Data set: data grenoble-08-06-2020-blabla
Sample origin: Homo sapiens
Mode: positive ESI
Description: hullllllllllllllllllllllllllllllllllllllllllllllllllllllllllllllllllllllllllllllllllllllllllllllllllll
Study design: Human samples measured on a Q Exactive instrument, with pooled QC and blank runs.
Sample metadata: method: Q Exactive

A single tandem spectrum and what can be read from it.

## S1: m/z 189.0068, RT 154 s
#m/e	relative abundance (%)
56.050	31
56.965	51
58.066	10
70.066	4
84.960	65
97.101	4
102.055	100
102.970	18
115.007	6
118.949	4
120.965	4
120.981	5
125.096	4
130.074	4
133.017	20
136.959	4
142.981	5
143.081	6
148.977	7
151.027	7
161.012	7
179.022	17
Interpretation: Neutral losses: C5H8O4 to 56.965. No confident formula. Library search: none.
